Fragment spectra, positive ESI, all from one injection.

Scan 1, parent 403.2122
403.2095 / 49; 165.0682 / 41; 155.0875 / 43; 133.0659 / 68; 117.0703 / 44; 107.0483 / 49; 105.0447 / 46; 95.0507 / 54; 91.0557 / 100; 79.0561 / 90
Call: Ion C23H31O6+, likely [M+H]+ of C23H30O6; structure open. Confidence 0.85. RT 3.1 min.
Annotated peaks: 155.0875 C12H11+; 133.0659 C9H9O+; 117.0703 C9H9+; 95.0507 C6H7O+; 91.0557 C7H7+; 79.0561 C6H7+
Structure candidates for C23H30O6 [M+H]+, most likely first: Fenprostalene, COC(=O)CCC=C=CCC1C(O)CC(O)C1C=CC(O)COc1ccccc1 16%; not listed 84%

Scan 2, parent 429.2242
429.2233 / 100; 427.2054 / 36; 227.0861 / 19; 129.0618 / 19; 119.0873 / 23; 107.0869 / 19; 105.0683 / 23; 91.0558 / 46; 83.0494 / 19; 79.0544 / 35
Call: Fragments with one fitting formula: 119.0873 C9H11+, 107.0869 C8H11+, 91.0558 C7H7+. Commonly read as 91.0558 (benzyl or tropylium), though other structures fit. RT 3.3 min.

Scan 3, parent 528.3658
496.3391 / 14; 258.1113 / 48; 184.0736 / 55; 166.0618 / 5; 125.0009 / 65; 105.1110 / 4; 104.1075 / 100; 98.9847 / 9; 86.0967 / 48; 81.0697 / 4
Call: Fragments with one fitting formula: 104.1075 C5H14NO+, 86.0967 C5H12N+. Commonly read as 104.1075 (choline), though other structures fit. RT 3.4 min.

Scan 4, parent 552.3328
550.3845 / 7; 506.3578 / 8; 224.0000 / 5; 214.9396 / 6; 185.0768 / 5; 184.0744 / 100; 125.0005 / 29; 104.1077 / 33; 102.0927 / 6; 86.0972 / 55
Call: Tentatively the lipid PC 18:1;O (C26H50NO9P, [M+H]+). Confidence 0.72. RT 3.8 min.
Annotated peaks: 184.0744 C5H15NO4P+; 125.0005 C2H6O4P+; 104.1077 C5H14NO+; 102.0927 C5H12NO+; 86.0972 C5H12N+

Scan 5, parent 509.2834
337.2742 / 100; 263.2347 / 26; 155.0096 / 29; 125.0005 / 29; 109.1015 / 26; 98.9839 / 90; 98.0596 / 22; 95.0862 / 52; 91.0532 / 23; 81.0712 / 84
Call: Fragments with one fitting formula: 95.0862 C7H11+, 81.0712 C6H9+. Formula candidates: C24H42N2NaO8+, score 0.16. RT 4.5 min.

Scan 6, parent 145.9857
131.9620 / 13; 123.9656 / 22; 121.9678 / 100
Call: Likely inorganic or metal-containing ion. Confidence 0.80. RT 4.5 min.

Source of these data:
Source: Mus musculus
Mass spectrometer: maXis
Preparation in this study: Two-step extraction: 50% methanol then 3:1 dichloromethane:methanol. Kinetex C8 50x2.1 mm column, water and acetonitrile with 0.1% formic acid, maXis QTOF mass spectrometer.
This injection: health: chronic Trypanosoma cruzi infection (Chagas disease); material: heart tissue
Project: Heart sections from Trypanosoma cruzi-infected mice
